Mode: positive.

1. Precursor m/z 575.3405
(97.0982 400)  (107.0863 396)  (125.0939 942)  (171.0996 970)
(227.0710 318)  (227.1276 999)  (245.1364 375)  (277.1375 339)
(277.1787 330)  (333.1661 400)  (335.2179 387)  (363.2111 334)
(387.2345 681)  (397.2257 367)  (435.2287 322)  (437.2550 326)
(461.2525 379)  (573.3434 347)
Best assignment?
By mass alone: 107.0863 C8H11+. RT = 5.0 min

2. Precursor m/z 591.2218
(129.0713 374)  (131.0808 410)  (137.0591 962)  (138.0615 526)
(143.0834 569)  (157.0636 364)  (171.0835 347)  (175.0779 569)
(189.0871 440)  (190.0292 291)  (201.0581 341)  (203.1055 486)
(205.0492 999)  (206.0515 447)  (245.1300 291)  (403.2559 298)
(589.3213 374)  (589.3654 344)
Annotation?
Best ion formula, uncertain: C31H36NaO10+. This scan alone may not settle the call. RT = 5.1 min

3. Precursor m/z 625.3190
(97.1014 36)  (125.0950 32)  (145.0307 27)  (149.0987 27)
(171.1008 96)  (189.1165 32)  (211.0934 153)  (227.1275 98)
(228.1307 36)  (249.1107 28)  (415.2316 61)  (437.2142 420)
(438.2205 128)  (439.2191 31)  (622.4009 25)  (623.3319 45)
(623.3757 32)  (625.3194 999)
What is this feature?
Best ion formula, uncertain: C30H50NaO12+. This scan alone may not settle the call. RT = 5.1 min

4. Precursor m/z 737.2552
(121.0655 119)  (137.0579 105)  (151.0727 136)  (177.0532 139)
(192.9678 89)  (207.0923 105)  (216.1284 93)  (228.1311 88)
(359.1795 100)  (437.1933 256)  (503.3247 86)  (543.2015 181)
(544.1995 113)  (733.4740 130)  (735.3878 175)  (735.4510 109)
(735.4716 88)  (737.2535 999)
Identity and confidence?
Best ion formula, uncertain: C40H42NaO12+. RT = 5.1 min

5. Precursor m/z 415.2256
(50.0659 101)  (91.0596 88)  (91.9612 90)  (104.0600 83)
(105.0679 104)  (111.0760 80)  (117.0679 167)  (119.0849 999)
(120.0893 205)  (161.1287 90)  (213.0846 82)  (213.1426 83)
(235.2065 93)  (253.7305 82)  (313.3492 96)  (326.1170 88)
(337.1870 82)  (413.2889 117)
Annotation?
By mass alone: 119.0849 C9H11+. RT = 5.1 min

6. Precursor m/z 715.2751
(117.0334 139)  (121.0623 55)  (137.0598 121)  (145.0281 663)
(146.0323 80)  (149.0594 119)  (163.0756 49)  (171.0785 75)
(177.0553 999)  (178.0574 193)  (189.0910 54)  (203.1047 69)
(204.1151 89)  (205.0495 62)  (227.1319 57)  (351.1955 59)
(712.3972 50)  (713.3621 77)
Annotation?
Likely formula C40H42O12 ([M+H]+, ion C40H43O12+). Likely class: Dibenzylbutane lignans. This scan alone may not settle the call. RT = 5.1 min.
Chance of each structure for C40H42O12 [M+H]+: COc1cc(C=CC(=O)OCC(Cc2ccc(O)c(OC)c2)C(COC(=O)C=Cc2ccc(O)c(OC)c2)Cc2ccc(O)c(OC)c2)ccc1O (29%); COc1ccc(C=CC(=O)OCC(Cc2ccc(O)c(OC)c2)C(COC(=O)C=Cc2ccc(O)c(OC)c2)Cc2ccc(O)c(OC)c2)cc1O (4%); something else (67%)

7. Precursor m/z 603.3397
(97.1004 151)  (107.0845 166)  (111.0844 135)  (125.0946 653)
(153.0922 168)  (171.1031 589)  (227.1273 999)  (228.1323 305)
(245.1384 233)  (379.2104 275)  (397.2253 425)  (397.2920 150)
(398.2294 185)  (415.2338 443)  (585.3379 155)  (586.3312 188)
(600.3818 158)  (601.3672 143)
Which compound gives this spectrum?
Best ion formula, uncertain: C30H51O12+. This scan alone may not settle the call. RT = 5.1 min

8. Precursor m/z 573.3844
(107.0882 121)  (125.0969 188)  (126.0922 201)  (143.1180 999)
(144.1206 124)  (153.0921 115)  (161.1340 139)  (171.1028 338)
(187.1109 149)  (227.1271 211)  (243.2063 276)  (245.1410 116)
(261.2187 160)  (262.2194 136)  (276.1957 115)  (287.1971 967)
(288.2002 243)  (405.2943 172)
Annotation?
Possibly a dimer of the ion at 287.1971. By mass alone: 126.0922 C7H12NO+, 125.0969 C8H13O+. RT = 5.1 min

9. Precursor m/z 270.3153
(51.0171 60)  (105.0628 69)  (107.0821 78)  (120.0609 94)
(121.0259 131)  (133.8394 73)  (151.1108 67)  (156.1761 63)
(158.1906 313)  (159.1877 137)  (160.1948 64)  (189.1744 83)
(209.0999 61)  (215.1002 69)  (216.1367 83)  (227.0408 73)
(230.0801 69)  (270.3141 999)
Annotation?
The ion is C18H40N+. RT = 5.2 min

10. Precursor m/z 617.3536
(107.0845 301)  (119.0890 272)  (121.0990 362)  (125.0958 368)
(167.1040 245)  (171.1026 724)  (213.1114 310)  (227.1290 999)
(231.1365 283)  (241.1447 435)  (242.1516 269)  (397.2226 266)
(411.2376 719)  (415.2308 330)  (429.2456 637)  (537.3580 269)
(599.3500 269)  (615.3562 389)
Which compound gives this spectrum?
Best ion formula, uncertain: C31H53O12+. This scan alone may not settle the call. RT = 5.2 min.
Chance of each structure for C31H52O12 [M+H]+: CC(COC(=O)CCCCCCCC(=O)O)(COC(=O)CCCCCCCC(=O)O)OC(=O)CCCCCCCC(=O)O (16%); something else (84%)

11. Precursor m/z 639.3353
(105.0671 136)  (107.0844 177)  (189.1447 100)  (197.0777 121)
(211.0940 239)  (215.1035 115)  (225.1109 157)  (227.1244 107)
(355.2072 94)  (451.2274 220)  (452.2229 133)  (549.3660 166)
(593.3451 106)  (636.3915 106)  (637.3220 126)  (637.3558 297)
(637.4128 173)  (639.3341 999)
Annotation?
Best ion formula, uncertain: C31H52NaO12+. This ion alone may not settle the call. RT = 5.2 min

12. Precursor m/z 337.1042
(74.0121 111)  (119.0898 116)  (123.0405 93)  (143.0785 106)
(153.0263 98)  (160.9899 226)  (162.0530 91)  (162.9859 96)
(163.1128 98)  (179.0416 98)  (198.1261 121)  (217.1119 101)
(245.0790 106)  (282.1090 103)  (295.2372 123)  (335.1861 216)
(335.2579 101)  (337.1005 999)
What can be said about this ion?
Unknown. RT = 5.3 min

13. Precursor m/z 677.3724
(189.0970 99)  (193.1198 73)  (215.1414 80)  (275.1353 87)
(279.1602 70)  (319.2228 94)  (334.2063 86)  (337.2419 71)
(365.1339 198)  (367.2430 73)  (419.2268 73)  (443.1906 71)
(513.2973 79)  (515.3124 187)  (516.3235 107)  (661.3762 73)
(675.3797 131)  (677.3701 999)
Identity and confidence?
Best ion formula, uncertain: C31H58NaO14+. This scan alone may not settle the call. RT = 5.5 min

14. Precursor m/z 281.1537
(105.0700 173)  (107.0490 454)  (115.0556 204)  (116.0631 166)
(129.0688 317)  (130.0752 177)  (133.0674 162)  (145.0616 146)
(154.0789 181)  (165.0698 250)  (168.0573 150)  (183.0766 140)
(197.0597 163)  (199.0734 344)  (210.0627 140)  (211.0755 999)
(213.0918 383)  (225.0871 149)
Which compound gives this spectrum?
The ion is C19H21O2+. This scan alone may not settle the call. RT = 5.5 min.
Chance of each structure: Oc1ccc2cc1Oc1ccc(cc1)CCCC=CCC2 as [M+H]+ (30%); Acerogenin B, Oc1ccc2cc1Oc1ccc(cc1)CCCCC(O)CC2 as [M+H-H2O]+ (4%); something else (66%)

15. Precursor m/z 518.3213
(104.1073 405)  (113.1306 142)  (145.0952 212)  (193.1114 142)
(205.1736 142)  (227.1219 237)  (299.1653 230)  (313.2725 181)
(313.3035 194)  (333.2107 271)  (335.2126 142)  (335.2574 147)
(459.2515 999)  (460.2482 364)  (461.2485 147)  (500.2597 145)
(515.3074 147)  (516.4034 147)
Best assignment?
Best ion formula, uncertain: C24H50NNaO7P+. This scan alone may not settle the call. RT = 5.6 min

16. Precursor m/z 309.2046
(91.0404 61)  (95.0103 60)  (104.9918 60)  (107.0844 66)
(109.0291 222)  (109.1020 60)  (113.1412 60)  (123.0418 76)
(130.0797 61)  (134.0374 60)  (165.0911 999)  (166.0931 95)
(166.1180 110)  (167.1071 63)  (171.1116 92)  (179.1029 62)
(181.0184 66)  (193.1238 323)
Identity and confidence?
The ion is C18H29O4+. This scan alone may not settle the call. RT = 5.6 min

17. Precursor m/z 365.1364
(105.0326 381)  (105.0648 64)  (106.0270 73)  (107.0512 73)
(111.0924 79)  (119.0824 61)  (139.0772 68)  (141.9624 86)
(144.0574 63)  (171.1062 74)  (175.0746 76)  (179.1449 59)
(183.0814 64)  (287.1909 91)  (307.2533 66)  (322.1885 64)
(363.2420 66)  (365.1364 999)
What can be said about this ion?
Best ion formula, uncertain: C20H22NaO5+. This ion alone may not settle the call. RT = 5.7 min

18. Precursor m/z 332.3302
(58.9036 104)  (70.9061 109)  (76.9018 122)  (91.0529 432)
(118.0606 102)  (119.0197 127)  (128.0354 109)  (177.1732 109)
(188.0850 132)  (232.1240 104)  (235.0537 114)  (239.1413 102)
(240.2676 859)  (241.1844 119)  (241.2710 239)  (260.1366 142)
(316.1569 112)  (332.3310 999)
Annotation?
Tentatively Benzyl-dimethyl-tetradecylammonium, CCCCCCCCCCCCCC[N+](C)(C)Cc1ccccc1 or a related isomer (C23H42N, [M]+). RT = 5.8 min

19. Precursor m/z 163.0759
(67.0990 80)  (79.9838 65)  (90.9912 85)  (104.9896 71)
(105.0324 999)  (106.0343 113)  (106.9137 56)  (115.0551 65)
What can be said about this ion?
The ion is C10H11O2+. This scan alone may not settle the call. RT = 5.8 min

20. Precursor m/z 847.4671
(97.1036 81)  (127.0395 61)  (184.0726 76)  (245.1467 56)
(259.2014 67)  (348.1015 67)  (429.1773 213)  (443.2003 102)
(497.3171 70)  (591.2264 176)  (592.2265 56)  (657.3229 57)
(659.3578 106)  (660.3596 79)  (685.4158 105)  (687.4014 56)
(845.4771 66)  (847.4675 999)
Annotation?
Precursor loses C6H10O5 to 685.4158. By mass alone: 127.0395 C6H7O3+. RT = 5.9 min

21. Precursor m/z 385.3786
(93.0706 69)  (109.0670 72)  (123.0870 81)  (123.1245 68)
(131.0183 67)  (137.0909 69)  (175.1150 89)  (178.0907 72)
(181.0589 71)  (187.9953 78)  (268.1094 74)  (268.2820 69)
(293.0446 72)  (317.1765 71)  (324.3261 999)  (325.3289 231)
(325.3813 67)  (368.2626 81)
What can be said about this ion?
Fragments: 324.3261 C21H42NO+, 93.0706 C7H9+. Best ion formula, uncertain: C23H49N2O2+. RT = 5.9 min

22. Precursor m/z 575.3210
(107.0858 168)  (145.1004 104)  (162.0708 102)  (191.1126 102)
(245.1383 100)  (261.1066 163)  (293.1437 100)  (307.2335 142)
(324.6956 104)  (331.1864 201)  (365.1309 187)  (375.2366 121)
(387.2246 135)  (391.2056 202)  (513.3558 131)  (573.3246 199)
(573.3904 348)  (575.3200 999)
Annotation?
By mass alone: 145.1004 C11H13+, 107.0858 C8H11+. RT = 5.9 min

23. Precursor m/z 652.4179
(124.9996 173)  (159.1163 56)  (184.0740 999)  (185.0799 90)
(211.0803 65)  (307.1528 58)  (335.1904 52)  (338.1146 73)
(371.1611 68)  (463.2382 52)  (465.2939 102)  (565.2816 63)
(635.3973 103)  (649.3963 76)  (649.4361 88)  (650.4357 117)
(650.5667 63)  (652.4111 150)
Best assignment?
Assigned ions: 338.1146 C16H21NO5P+, 211.0803 C7H15O7+, 184.0740 C5H15NO4P+, 124.9996 C2H6O4P+. Best ion formula, uncertain: C32H63NO10P+. RT = 6.0 min

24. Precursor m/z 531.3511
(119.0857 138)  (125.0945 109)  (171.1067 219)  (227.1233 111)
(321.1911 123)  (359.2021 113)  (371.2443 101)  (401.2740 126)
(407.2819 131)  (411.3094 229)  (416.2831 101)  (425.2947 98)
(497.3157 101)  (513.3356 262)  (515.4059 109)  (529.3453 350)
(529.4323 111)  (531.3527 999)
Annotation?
By mass alone: 119.0857 C9H11+. RT = 6.0 min

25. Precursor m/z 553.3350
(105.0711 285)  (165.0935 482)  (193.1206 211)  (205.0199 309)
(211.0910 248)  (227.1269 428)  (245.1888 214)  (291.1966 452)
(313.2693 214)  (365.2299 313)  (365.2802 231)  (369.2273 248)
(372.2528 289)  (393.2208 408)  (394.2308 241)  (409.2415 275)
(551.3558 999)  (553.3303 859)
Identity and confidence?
No annotation. RT = 6.0 min

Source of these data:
Study organism: Homo sapiens
MS platform: maXis
Study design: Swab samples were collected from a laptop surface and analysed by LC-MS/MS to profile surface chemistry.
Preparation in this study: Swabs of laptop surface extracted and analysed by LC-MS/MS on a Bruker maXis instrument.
Run details: setting: laptop surface; material: laptop surface swab
Dataset: laptop v3
Keywords: Laptop
